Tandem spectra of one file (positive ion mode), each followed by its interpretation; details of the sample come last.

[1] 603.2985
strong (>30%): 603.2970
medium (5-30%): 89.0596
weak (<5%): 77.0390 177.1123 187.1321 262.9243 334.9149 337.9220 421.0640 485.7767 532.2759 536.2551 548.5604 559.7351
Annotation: By mass alone: 89.0596 C4H9O2+, 77.0390 C6H5+. No formula scored well. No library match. RT 14.8 min.

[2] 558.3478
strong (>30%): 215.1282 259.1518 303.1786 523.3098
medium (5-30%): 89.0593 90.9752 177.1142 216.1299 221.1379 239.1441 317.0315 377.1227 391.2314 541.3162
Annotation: Precursor loses H2O + NH3 to 523.3098. By mass alone: 89.0593 C4H9O2+. No formula scored well. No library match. RT 14.9 min.

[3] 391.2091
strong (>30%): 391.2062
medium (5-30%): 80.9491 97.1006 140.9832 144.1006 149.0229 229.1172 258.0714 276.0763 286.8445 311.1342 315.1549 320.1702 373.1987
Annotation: Precursor loses H2O to 373.1987. By mass alone: 97.1006 C7H13+. No formula scored well. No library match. RT 15.0 min.

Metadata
Organism: Homo sapiens
Acquired on: 6540 Q-TOF LC/MS
Material: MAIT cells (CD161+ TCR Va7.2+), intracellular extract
Time: 16 h
Treatment: IL-12/IL-18 plus anti-CD3/CD28
Dataset: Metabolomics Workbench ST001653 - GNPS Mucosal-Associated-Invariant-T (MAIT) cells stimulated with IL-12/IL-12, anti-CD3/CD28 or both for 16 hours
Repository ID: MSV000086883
